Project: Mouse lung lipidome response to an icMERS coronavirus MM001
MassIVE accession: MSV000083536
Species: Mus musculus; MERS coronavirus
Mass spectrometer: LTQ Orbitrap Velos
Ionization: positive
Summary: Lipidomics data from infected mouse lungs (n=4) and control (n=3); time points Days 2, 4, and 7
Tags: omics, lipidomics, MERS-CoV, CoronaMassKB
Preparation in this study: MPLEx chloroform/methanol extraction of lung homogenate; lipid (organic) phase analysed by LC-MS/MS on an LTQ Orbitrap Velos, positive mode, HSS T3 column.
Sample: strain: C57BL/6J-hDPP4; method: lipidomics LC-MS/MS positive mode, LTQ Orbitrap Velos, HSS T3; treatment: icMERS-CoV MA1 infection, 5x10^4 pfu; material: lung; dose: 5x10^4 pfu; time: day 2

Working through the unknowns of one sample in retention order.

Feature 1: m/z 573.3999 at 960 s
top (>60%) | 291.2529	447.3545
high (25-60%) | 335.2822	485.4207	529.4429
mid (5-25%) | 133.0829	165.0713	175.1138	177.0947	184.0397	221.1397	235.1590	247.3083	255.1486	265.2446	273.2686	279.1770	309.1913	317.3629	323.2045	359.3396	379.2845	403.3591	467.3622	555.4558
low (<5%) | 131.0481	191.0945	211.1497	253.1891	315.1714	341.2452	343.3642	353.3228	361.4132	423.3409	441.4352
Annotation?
Ion formula probably C31H57O9+. A better scan would help confirm this.

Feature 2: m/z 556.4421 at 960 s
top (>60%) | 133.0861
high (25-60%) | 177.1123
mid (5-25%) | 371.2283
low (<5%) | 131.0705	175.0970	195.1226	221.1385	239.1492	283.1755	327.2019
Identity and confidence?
[M+NH4]+ of C28H58O9; a weak lead is Octaethylene glycol monododecyl ether, CCCCCCCCCCCCOCCOCCOCCOCCOCCOCCOCCOCCO or something close to it. Class: Organooxygen compounds.
Annotated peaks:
  371.2283 C16H35O9+
  327.2019 C14H31O8+
  283.1755 C12H27O7+
  221.1385 C10H21O5+
  177.1123 C8H17O4+
  133.0861 C6H13O3+
Structure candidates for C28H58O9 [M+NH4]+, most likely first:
  Octaethylene glycol monododecyl ether, CCCCCCCCCCCCOCCOCCOCCOCCOCCOCCOCCOCCO, p=0.39
  not listed, p=0.61

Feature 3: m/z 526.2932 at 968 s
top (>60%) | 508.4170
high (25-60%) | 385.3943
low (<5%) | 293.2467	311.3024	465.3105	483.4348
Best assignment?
Ion formula probably C30H36N7O2+. A better scan would help confirm this. Some main peaks are unassigned, so the spectrum may be mixed.

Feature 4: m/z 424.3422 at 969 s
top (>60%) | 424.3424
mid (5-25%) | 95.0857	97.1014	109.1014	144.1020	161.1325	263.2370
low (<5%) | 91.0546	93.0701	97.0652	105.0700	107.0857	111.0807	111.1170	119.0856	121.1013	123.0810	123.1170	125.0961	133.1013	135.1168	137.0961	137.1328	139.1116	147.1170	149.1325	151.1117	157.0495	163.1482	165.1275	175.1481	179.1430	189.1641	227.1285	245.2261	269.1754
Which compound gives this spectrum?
Ion formula probably C25H46NO4+. The call may need more than this one scan.
Annotated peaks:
  424.3424 C25H46NO4+ precursor
  269.1754 C15H25O4+
  263.2370 C18H31O+
  245.2261 C18H29+
  227.1285 C12H19O4+
  189.1641 C14H21+
  179.1430 C12H19O+
  175.1481 C13H19+
  165.1275 C11H17O+
  163.1482 C12H19+
  161.1325 C12H17+
  157.0495 C7H9O4+
  151.1117 C10H15O+
  149.1325 C11H17+
  147.1170 C11H15+
  139.1116 C9H15O+
  137.1328 C10H17+
  137.0961 C9H13O+
  135.1168 C10H15+
  133.1013 C10H13+
  125.0961 C8H13O+
  123.1170 C9H15+
  123.0810 C8H11O+
  121.1013 C9H13+
  119.0856 C9H11+
  111.1170 C8H15+
  111.0807 C7H11O+
  109.1014 C8H13+
  107.0857 C8H11+
  105.0700 C8H9+
  97.1014 C7H13+
  97.0652 C6H9O+
  95.0857 C7H11+
  93.0701 C7H9+
  91.0546 C7H7+

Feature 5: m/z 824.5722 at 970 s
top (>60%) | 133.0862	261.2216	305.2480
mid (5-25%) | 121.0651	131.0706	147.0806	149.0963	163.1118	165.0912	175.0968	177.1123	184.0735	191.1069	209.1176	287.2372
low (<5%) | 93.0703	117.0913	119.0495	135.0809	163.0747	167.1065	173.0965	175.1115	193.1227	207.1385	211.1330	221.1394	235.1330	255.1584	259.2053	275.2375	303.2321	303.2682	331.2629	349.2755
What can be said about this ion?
Ion formula probably C42H82NO14+.
Annotated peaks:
  305.2480 C20H33O2+
  303.2682 C21H35O+
  287.2372 C20H31O+
  261.2216 C18H29O+
  209.1176 C12H17O3+
  193.1227 C12H17O2+
  191.1069 C12H15O2+
  177.1123 C8H17O4+
  175.0968 C8H15O4+
  165.0912 C10H13O2+
  163.1118 C11H15O+
  149.0963 C10H13O+
  147.0806 C10H11O+
  133.0862 C6H13O3+
  131.0706 C6H11O3+
  121.0651 C8H9O+
  117.0913 C6H13O2+
Structure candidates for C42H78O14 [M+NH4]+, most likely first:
  CCCCCCCCCCc1ccc(OCCOCCOCCOCCOCCOCCOCCOCCOCCOCCOCCOCCOCCO)cc1 (in silico), p=0.19
  not listed, p=0.81

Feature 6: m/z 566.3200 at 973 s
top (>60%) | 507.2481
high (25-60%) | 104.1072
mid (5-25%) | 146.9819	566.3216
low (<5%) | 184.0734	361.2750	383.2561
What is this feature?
Probably LPC 20:4, C28H50NO7P, as [M+Na]+.
Annotated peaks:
  566.3216 C28H50NNaO7P+ precursor
  507.2481 C25H41NaO7P+
  146.9819 C2H5NaO4P+
  104.1072 C5H14NO+

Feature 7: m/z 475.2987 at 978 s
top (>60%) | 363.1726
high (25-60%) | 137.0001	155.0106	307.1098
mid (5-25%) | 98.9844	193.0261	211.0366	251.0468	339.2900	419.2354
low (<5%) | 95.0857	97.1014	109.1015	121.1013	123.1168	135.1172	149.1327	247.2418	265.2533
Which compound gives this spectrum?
Tentatively bis(2,4-ditert-butylphenyl) hydrogen phosphate, CC(C)(C)c1ccc(OP(=O)(O)Oc2ccc(C(C)(C)C)cc2C(C)(C)C)c(C(C)(C)C)c1 (C28H43O4P, [M+H]+). Class: Organic phosphoric acids and derivatives. A better scan would help confirm this.
Annotated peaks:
  419.2354 C24H36O4P+
  363.1726 C20H28O4P+
  307.1098 C16H20O4P+
  251.0468 C12H12O4P+
  137.0001 C3H6O4P+
  98.9844 H4O4P+
  95.0857 C7H11+
Structure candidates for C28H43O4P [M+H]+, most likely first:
  bis(2,4-ditert-butylphenyl) hydrogen phosphate, CC(C)(C)c1ccc(OP(=O)(O)Oc2ccc(C(C)(C)C)cc2C(C)(C)C)c(C(C)(C)C)c1, p=0.52
  not listed, p=0.48

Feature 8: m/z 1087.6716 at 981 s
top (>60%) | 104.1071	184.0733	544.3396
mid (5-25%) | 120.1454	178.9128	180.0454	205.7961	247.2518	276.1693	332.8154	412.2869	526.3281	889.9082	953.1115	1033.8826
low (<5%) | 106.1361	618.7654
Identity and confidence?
Probably LPC 20:4, C28H50NO7P, as [2M+H]+. This ion alone may not settle the call.
Annotated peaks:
  184.0733 C5H15NO4P+
  104.1071 C5H14NO+

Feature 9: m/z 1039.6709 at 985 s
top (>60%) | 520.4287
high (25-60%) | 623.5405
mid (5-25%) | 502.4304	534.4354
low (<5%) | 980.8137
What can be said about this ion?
Ion formula probably C52H101N2O14P2+. A better scan would help confirm this. Some main peaks are unassigned, so the spectrum may be mixed.

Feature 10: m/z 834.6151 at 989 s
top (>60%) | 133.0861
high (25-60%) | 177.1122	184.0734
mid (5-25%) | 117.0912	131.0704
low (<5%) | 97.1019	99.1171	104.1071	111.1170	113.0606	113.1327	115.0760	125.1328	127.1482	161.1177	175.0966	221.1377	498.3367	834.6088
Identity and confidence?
Likely formula C41H84O15 ([M+NH4]+, ion C41H88NO15+).
Annotated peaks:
  834.6088 C41H88NO15+ precursor
  177.1122 C8H17O4+
  175.0966 C8H15O4+
  133.0861 C6H13O3+
  131.0704 C6H11O3+
  117.0912 C6H13O2+
  111.1170 C8H15+
Structure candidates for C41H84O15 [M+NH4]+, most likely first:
  CCCCCCCCCCCCCOCCOCCOCCOCCOCCOCCOCCOCCOCCOCCOCCOCCOCCOCCO, p=0.30
  CC(C)CCCCCCCCCCOCCOCCOCCOCCOCCOCCOCCOCCOCCOCCOCCOCCOCCOCCO, p=0.09
  not listed, p=0.61

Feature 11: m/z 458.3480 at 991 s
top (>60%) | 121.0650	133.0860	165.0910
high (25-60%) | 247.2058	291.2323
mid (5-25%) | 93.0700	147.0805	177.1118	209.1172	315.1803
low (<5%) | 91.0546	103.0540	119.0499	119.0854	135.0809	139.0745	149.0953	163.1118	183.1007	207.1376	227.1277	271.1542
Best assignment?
[M+NH4]+ of C25H44O6; a weak lead is CCCCCCC(C)(C)c1ccc(OCCOCCOCCOCCOCCO)cc1 or something close to it. Class: Benzene and substituted derivatives.
Annotated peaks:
  315.1803 C16H27O6+
  271.1542 C14H23O5+
  247.2058 C17H27O+
  209.1172 C12H17O3+
  165.0910 C10H13O2+
  147.0805 C10H11O+
  121.0650 C8H9O+
  93.0700 C7H9+
Structure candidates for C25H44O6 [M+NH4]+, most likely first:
  CCCCCCC(C)(C)c1ccc(OCCOCCOCCOCCOCCO)cc1, p=0.26
  CCCCCCCCCc1ccc(OCCOCCOCCOCCOCCO)cc1, p=0.11
  CCCCCC(C)(CC)c1ccc(OCCOCCOCCOCCOCCO)cc1, p=0.04
  CCC(C)CCC(CC)c1ccc(OCCOCCOCCOCCOCCO)cc1, p=0.04
  not listed, p=0.55

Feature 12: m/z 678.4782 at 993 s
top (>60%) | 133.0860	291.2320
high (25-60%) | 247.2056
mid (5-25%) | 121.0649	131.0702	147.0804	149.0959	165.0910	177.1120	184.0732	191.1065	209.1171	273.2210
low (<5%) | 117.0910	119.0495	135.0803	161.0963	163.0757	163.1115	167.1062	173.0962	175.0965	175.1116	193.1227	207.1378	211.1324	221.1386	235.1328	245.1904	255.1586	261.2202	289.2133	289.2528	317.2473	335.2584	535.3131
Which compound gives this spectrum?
[M+NH4]+ of C35H64O11; a weak lead is CCCCCCCCCc1ccc(OCCOCCOCCOCCOCCOCCOCCOCCOCCOCCO)cc1 or something close to it. Class: Phenol ethers.
Annotated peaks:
  335.2584 C21H35O3+
  291.2320 C19H31O2+
  273.2210 C19H29O+
  247.2056 C17H27O+
  209.1171 C12H17O3+
  191.1065 C12H15O2+
  177.1120 C8H17O4+
  165.0910 C10H13O2+
  163.1115 C11H15O+
  149.0959 C10H13O+
  147.0804 C10H11O+
  135.0803 C9H11O+
  133.0860 C6H13O3+
  131.0702 C6H11O3+
  121.0649 C8H9O+
Structure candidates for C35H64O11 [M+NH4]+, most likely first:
  CCCCCCCCCc1ccc(OCCOCCOCCOCCOCCOCCOCCOCCOCCOCCO)cc1, p=0.18
  CC(C)CC(C)CC(C)c1ccc(OCCOCCOCCOCCOCCOCCOCCOCCOCCOCCO)cc1, p=0.06
  CCC(C)CCC(CC)c1ccc(OCCOCCOCCOCCOCCOCCOCCOCCOCCOCCO)cc1, p=0.06
  CCCCCCC(C)(C)c1ccc(OCCOCCOCCOCCOCCOCCOCCOCCOCCOCCO)cc1, p=0.04
  CC(C)CCCCCCc1ccc(OCCOCCOCCOCCOCCOCCOCCOCCOCCOCCO)cc1, p=0.03
  not listed, p=0.63

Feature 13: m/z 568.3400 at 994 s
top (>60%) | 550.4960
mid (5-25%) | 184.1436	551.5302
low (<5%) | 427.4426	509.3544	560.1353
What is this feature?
Ion formula C30H51NO7P+; adduct and structure open. A better scan would help confirm this.

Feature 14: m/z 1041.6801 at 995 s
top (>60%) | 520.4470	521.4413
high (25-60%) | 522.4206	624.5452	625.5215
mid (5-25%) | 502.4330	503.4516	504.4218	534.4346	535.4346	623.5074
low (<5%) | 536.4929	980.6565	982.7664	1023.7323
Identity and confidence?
Ion formula probably C52H101N2O14P2+. What was isolated is the M+2 isotope of that ion.

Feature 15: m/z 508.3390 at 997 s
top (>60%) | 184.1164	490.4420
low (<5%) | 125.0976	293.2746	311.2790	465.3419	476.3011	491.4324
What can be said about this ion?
Ion formula C25H51NO7P+; adduct and structure open. A better scan would help confirm this.

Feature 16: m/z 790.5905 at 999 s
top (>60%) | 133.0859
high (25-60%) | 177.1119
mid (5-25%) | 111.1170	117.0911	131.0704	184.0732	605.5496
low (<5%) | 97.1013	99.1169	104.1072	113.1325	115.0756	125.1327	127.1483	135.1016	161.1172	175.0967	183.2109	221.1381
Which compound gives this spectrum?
Likely formula C39H80O14 ([M+NH4]+, ion C39H84NO14+). Class: Organooxygen compounds.
Annotated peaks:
  177.1119 C8H17O4+
  133.0859 C6H13O3+
  131.0704 C6H11O3+
  117.0911 C6H13O2+
  111.1170 C8H15+
Structure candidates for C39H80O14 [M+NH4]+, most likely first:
  CCCCCCCCCCCCCOCCOCCOCCOCCOCCOCCOCCOCCOCCOCCOCCOCCOCCO, p=0.15
  CC(C)CCCCCCCCCCOCCOCCOCCOCCOCCOCCOCCOCCOCCOCCOCCOCCOCCO, p=0.11
  not listed, p=0.74
